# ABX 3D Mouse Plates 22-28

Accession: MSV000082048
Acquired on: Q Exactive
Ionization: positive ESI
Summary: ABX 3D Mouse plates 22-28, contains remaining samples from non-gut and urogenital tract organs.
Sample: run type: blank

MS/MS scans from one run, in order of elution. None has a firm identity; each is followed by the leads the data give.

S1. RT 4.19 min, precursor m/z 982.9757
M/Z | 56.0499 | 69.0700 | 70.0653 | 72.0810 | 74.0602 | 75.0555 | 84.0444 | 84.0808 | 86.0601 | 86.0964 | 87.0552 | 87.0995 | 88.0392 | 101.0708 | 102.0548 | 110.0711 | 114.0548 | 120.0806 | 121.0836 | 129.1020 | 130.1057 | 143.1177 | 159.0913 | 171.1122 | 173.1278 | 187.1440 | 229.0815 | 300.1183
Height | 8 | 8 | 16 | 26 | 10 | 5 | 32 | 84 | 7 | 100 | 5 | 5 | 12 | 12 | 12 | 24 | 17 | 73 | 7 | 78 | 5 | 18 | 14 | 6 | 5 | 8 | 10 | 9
Small ions: 173.1278 C8H17N2O2+, 171.1122 C8H15N2O2+, 159.0913 C10H11N2+, 143.1177 C7H15N2O+, 129.1020 C6H13N2O+, 120.0806 C8H10N+, 114.0548 C5H8NO2+, 110.0711 C5H8N3+, 102.0548 C4H8NO2+, 101.0708 C4H9N2O+, 88.0392 C3H6NO2+, 87.0552 C3H7N2O+, 86.0964 C5H12N+, 86.0601 C4H8NO+, 84.0808 C5H10N+, 84.0444 C4H6NO+, 75.0555 C2H7N2O+, 74.0602 C3H8NO+, 72.0810 C4H10N+, 70.0653 C4H8N+, 69.0700 C5H9+, 56.0499 C3H6N+.

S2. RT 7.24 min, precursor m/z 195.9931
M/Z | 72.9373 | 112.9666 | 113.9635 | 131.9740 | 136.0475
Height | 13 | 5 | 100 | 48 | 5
Likely inorganic or metal-containing ion. Confidence 0.80.

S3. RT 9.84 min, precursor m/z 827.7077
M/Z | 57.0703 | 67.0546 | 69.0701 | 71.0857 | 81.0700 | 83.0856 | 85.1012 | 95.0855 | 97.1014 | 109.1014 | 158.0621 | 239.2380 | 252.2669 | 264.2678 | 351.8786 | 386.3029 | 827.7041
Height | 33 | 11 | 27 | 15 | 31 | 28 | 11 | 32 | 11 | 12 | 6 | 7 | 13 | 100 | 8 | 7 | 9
label | C4H9+ | C5H7+ | C5H9+ | C5H11+ | C6H9+ | C6H11+ | C6H13+ | C7H11+ | C7H13+ | C8H13+ | - | - | - | - | - | - | C51H96NaO6+ (precursor)
Best ion formula, uncertain: C51H96NaO6+. The call may need more than this one scan. Confidence 0.71.

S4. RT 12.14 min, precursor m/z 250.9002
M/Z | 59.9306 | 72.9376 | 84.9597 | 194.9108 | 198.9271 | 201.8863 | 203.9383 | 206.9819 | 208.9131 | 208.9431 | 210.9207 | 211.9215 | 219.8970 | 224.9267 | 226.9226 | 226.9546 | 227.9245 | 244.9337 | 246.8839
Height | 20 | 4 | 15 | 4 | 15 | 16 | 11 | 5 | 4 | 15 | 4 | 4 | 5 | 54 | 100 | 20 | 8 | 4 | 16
Likely inorganic or metal-containing ion. Confidence 0.65.
